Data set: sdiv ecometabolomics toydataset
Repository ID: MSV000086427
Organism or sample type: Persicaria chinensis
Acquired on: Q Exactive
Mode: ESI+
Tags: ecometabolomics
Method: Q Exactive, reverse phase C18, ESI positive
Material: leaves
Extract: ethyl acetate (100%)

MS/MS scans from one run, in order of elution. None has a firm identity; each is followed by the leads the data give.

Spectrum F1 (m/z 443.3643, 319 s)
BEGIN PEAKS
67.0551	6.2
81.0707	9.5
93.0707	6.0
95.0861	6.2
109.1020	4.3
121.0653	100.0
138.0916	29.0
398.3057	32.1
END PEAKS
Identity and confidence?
Ion formula probably C28H47N2O2+. (p = 0.83).
Assigned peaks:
- 398.3057 = C26H40NO2+ (C2H7N lost)
- 138.0916 = C8H12NO+
- 121.0653 = C8H9O+
- 109.1020 = C8H13+
- 95.0861 = C7H11+
- 93.0707 = C7H9+
- 81.0707 = C6H9+
- 67.0551 = C5H7+

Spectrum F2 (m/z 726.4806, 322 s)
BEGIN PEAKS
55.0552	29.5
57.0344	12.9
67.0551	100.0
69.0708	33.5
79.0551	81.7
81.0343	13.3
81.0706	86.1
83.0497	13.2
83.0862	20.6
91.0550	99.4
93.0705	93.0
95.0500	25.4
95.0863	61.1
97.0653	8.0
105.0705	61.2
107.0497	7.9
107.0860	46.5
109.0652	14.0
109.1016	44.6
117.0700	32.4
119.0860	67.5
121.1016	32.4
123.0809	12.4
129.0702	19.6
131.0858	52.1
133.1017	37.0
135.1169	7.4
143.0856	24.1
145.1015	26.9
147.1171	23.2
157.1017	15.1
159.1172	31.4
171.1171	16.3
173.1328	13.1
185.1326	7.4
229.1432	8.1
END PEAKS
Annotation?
Formula candidates: C39H68NO11+ (score 0.16, explains 100%). Small ions: 173.1328 C13H17+, 171.1171 C13H15+, 159.1172 C12H15+, 157.1017 C12H13+, 147.1171 C11H15+, 145.1015 C11H13+, 143.0856 C11H11+, 135.1169 C10H15+, 133.1017 C10H13+, 131.0858 C10H11+, 129.0702 C10H9+, 121.1016 C9H13+, 119.0860 C9H11+, 117.0700 C9H9+, 109.1016 C8H13+, 107.0860 C8H11+, 107.0497 C7H7O+, 105.0705 C8H9+, 97.0653 C6H9O+, 95.0863 C7H11+, 95.0500 C6H7O+, 93.0705 C7H9+, 91.0550 C7H7+, 83.0862 C6H11+, 83.0497 C5H7O+, 81.0706 C6H9+, 81.0343 C5H5O+, 79.0551 C6H7+, 69.0708 C5H9+, 67.0551 C5H7+, 57.0344 C3H5O+, 55.0552 C4H7+.

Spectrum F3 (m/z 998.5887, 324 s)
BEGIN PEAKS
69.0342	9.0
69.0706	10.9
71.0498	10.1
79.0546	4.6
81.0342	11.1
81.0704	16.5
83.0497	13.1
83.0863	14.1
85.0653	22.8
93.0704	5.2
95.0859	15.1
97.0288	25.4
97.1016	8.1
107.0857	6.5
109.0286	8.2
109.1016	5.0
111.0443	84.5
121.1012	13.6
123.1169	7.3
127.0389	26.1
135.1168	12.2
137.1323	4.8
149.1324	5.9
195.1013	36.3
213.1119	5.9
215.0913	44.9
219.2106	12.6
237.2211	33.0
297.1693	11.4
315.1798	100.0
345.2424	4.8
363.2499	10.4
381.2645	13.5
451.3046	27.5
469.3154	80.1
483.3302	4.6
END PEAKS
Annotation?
Small ions: 149.1324 C11H17+, 135.1168 C10H15+, 123.1169 C9H15+, 121.1012 C9H13+, 109.1016 C8H13+, 107.0857 C8H11+, 97.1016 C7H13+, 95.0859 C7H11+, 93.0704 C7H9+, 85.0653 C5H9O+, 83.0863 C6H11+, 83.0497 C5H7O+, 81.0704 C6H9+, 81.0342 C5H5O+, 71.0498 C4H7O+, 69.0706 C5H9+, 69.0342 C4H5O+.

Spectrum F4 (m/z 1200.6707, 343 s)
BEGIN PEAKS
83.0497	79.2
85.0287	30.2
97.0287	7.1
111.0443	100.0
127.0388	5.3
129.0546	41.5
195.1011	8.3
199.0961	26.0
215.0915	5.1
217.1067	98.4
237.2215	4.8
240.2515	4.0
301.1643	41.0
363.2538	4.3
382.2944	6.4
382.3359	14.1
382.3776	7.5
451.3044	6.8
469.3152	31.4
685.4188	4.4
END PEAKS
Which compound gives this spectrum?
Small ions: 85.0287 C4H5O2+, 83.0497 C5H7O+.

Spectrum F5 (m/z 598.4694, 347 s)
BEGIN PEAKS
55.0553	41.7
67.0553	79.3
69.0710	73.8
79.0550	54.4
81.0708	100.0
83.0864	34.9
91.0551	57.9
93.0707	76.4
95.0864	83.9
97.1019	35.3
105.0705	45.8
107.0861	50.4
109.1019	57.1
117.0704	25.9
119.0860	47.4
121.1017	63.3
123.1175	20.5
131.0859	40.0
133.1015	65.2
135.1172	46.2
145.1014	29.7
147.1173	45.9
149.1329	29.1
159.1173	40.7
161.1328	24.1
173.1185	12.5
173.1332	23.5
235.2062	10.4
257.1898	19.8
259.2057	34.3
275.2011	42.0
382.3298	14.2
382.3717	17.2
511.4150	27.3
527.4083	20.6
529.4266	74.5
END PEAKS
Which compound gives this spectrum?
C34H64NO7+; most likely C34H60O7 as [M+NH4]+. No structure assigned. This ion alone may not settle the call. (p = 0.87).
Assigned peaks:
- 527.4083 = C34H55O4+ (H9NO3 lost)
- 275.2011 = C18H27O2+
- 259.2057 = C18H27O+
- 257.1898 = C18H25O+
- 235.2062 = C16H27O+
- 173.1332 = C13H17+
- 173.1185 = C9H17O3+
- 161.1328 = C12H17+
- 159.1173 = C12H15+
- 149.1329 = C11H17+
- 147.1173 = C11H15+
- 145.1014 = C11H13+
- 135.1172 = C10H15+
- 133.1015 = C10H13+
- 131.0859 = C10H11+
- 123.1175 = C9H15+
- 121.1017 = C9H13+
- 119.0860 = C9H11+
- 117.0704 = C9H9+
- 109.1019 = C8H13+
- 107.0861 = C8H11+
- 105.0705 = C8H9+
- 97.1019 = C7H13+
- 95.0864 = C7H11+
- 93.0707 = C7H9+
- 91.0551 = C7H7+
- 83.0864 = C6H11+
- 81.0708 = C6H9+
- 79.0550 = C6H7+
- 69.0710 = C5H9+
- 67.0553 = C5H7+
- 55.0553 = C4H7+

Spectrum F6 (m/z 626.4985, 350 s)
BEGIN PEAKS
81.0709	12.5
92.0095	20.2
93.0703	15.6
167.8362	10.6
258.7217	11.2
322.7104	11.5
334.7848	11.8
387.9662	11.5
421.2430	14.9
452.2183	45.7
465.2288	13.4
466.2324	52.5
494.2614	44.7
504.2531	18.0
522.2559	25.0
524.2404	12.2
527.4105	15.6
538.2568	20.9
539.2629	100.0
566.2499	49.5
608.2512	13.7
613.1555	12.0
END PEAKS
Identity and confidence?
Small ions: 93.0703 C7H9+, 81.0709 C6H9+.

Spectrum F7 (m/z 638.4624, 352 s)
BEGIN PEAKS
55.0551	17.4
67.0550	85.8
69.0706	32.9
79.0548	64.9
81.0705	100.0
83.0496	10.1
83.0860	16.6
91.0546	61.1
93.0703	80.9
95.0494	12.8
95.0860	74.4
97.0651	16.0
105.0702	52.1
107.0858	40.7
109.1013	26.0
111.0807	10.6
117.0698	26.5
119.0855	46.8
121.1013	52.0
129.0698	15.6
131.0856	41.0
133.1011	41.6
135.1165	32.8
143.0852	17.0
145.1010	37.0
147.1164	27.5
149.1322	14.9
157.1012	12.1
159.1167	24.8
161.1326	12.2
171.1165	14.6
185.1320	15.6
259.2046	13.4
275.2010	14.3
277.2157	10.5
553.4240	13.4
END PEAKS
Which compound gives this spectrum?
C36H64NO8+; most likely C36H60O8 as [M+NH4]+. No structure assigned. (p = 0.72).
Assigned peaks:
- 277.2157 = C18H29O2+
- 275.2010 = C18H27O2+
- 259.2046 = C18H27O+
- 185.1320 = C14H17+
- 171.1165 = C13H15+
- 161.1326 = C12H17+
- 159.1167 = C12H15+
- 157.1012 = C12H13+
- 149.1322 = C11H17+
- 147.1164 = C11H15+
- 145.1010 = C11H13+
- 143.0852 = C11H11+
- 135.1165 = C10H15+
- 133.1011 = C10H13+
- 131.0856 = C10H11+
- 129.0698 = C10H9+
- 121.1013 = C9H13+
- 119.0855 = C9H11+
- 117.0698 = C9H9+
- 111.0807 = C7H11O+
- 109.1013 = C8H13+
- 107.0858 = C8H11+
- 105.0702 = C8H9+
- 97.0651 = C6H9O+
- 95.0860 = C7H11+
- 95.0494 = C6H7O+
- 93.0703 = C7H9+
- 91.0546 = C7H7+
- 83.0860 = C6H11+
- 83.0496 = C5H7O+
- 81.0705 = C6H9+
- 79.0548 = C6H7+
- 69.0706 = C5H9+
- 67.0550 = C5H7+
- 55.0551 = C4H7+

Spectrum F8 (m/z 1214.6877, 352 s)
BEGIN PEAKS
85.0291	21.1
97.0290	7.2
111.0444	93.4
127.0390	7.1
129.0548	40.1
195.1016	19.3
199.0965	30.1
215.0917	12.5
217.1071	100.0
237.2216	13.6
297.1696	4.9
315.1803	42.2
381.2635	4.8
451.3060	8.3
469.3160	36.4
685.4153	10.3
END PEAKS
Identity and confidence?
Small ions: 97.0290 C5H5O2+, 85.0291 C4H5O2+.

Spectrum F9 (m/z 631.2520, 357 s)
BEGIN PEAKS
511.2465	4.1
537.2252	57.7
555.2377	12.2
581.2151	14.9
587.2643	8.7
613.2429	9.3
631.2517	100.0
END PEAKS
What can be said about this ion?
Ion formula probably C35H36N4NaO6+. This ion alone may not settle the call. (p = 0.69).
Assigned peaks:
- 631.2517 = precursor
- 613.2429 = C35H34N4NaO5+ (H2O lost)
- 587.2643 = C34H36N4NaO4+ (CO2 lost)

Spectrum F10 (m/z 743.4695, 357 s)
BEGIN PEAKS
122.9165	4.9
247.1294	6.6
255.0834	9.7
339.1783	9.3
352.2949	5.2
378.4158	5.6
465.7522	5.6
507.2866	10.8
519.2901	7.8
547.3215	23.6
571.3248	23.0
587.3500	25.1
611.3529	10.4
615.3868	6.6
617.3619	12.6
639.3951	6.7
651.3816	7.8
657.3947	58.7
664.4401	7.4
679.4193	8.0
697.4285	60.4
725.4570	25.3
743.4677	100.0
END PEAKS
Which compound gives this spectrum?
Ion formula probably C41H68NaO10+. This ion alone may not settle the call. (p = 0.71).
Assigned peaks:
- 743.4677 = precursor
- 725.4570 = C41H66NaO9+ (H2O lost)
- 697.4285 = C39H62NaO9+ (C2H6O lost)
- 657.3947 = C36H58NaO9+ (C5H10O lost)
- 611.3529 = C34H52NaO8+ (C7H16O2 lost)
- 571.3248 = C31H48NaO8+ (C10H20O2 lost)
- 339.1783 = C16H28NaO6+
- 255.0834 = C10H16NaO6+
- 247.1294 = C13H20NaO3+

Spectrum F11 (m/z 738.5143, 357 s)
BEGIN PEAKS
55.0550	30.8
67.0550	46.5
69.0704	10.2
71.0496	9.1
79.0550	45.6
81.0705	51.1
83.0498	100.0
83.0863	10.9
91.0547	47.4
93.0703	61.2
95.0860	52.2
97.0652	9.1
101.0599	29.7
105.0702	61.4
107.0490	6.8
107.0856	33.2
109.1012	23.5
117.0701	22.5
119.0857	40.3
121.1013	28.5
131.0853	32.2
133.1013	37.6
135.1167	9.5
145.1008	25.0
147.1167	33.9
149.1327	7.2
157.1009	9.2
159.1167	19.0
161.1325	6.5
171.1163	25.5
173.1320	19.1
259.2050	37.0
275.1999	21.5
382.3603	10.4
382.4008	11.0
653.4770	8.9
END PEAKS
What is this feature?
Ion formula probably C41H72NO10+. (p = 0.73).
Assigned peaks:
- 382.3603 = C28H46+•
- 275.1999 = C18H27O2+
- 259.2050 = C18H27O+
- 173.1320 = C13H17+
- 171.1163 = C13H15+
- 161.1325 = C12H17+
- 159.1167 = C12H15+
- 157.1009 = C12H13+
- 149.1327 = C11H17+
- 147.1167 = C11H15+
- 145.1008 = C11H13+
- 135.1167 = C10H15+
- 133.1013 = C10H13+
- 131.0853 = C10H11+
- 121.1013 = C9H13+
- 119.0857 = C9H11+
- 117.0701 = C9H9+
- 109.1012 = C8H13+
- 107.0856 = C8H11+
- 107.0490 = C7H7O+
- 105.0702 = C8H9+
- 101.0599 = C5H9O2+
- 97.0652 = C6H9O+
- 95.0860 = C7H11+
- 93.0703 = C7H9+
- 91.0547 = C7H7+
- 83.0863 = C6H11+
- 83.0498 = C5H7O+
- 81.0705 = C6H9+
- 79.0550 = C6H7+
- 71.0496 = C4H7O+
- 69.0704 = C5H9+
- 67.0550 = C5H7+
- 55.0550 = C4H7+

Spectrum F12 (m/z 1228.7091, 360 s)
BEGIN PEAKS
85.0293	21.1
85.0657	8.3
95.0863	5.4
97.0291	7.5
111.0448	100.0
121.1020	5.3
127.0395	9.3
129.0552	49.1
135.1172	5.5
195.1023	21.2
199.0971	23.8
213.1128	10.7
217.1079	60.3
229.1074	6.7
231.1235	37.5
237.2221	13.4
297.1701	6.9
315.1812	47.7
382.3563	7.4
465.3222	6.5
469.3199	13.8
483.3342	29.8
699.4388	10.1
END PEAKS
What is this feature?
Tentatively CCCCCCCCCC(=O)OC1C(OC2C(C)OC3OC4C(OC(CCC)CCCCCCCCCC(=O)OC3C2O)OC(C)C(O)C4O)OC(C)C(OC2OC(C)C(OC(=O)C(C)CC)C(O)C2O)C1OC1OC(CO)C(O)C(O)C1O or a related isomer (C59H102O25, [M+NH4]+). Likely class: Organooxygen compounds. (p = 0.50).
Assigned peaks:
- 483.3342 = C27H47O7+
- 465.3222 = C27H45O6+
- 315.1812 = C16H27O6+
- 297.1701 = C16H25O5+
- 237.2221 = C16H29O+
- 231.1235 = C11H19O5+
- 229.1074 = C11H17O5+
- 217.1079 = C10H17O5+
- 213.1128 = C11H17O4+
- 199.0971 = C10H15O4+
- 195.1023 = C11H15O3+
- 135.1172 = C10H15+
- 129.0552 = C6H9O3+
- 127.0395 = C6H7O3+
- 121.1020 = C9H13+
- 111.0448 = C6H7O2+
- 97.0291 = C5H5O2+
- 95.0863 = C7H11+
- 85.0657 = C5H9O+
- 85.0293 = C4H5O2+
Structure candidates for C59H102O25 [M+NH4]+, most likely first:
- CCCCCCCCCC(=O)OC1C(OC2C(C)OC3OC4C(OC(CCC)CCCCCCCCCC(=O)OC3C2O)OC(C)C(O)C4O)OC(C)C(OC2OC(C)C(OC(=O)C(C)CC)C(O)C2O)C1OC1OC(CO)C(O)C(O)C1O, p=11%
- other, p=89%

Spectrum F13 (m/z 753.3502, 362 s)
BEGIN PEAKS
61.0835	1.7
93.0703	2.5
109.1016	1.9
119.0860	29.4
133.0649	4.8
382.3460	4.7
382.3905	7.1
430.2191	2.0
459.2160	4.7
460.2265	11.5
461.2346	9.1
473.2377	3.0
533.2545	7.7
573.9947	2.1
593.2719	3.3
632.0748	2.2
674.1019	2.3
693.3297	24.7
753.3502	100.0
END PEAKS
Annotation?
Mass differences fit C2H4O2 to 693.3297. Small ions: 119.0860 C9H11+, 109.1016 C8H13+, 93.0703 C7H9+.

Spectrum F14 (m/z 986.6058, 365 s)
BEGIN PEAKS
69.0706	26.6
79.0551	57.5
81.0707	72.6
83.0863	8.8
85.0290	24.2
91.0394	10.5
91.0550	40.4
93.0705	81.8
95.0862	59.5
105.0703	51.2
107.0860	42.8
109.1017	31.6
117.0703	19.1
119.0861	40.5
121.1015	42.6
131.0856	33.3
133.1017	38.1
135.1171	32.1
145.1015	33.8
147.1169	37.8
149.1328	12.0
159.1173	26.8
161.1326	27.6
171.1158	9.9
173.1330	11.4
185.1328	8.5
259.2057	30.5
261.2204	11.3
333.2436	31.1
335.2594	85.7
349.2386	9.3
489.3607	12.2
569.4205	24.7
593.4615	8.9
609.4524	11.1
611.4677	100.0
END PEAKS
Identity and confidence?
Small ions: 173.1330 C13H17+, 161.1326 C12H17+, 159.1173 C12H15+, 149.1328 C11H17+, 147.1169 C11H15+, 145.1015 C11H13+, 135.1171 C10H15+, 133.1017 C10H13+, 131.0856 C10H11+, 121.1015 C9H13+, 119.0861 C9H11+, 117.0703 C9H9+, 109.1017 C8H13+, 107.0860 C8H11+, 105.0703 C8H9+, 95.0862 C7H11+, 93.0705 C7H9+, 91.0550 C7H7+, 91.0394 C3H7O3+, 85.0290 C4H5O2+, 83.0863 C6H11+, 81.0707 C6H9+, 79.0551 C6H7+, 69.0706 C5H9+.

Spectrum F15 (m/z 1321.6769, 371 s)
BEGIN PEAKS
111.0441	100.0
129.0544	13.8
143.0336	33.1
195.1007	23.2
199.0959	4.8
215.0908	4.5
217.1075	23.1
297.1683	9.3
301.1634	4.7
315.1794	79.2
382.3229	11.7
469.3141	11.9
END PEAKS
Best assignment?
Ion formula probably C64H105O28+. (p = 0.74).
Assigned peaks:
- 382.3229 = C27H42O+•
- 315.1794 = C16H27O6+
- 301.1634 = C15H25O6+
- 297.1683 = C16H25O5+
- 217.1075 = C10H17O5+
- 215.0908 = C10H15O5+
- 199.0959 = C10H15O4+
- 195.1007 = C11H15O3+
- 143.0336 = C6H7O4+
- 129.0544 = C6H9O3+
- 111.0441 = C6H7O2+

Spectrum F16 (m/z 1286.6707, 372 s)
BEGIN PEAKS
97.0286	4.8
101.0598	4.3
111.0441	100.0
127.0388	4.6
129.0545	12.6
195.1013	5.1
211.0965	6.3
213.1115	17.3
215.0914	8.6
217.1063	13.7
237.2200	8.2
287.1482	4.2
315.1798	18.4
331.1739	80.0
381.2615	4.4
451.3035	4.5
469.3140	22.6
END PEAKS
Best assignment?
C60H104NO28+; most likely C60H100O28 as [M+NH4]+. No structure assigned. (p = 0.73).
Assigned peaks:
- 331.1739 = C16H27O7+
- 315.1798 = C16H27O6+
- 287.1482 = C14H23O6+
- 217.1063 = C10H17O5+
- 215.0914 = C10H15O5+
- 213.1115 = C11H17O4+
- 211.0965 = C11H15O4+
- 195.1013 = C11H15O3+
- 129.0545 = C6H9O3+
- 127.0388 = C6H7O3+
- 111.0441 = C6H7O2+
- 101.0598 = C5H9O2+
- 97.0286 = C5H5O2+
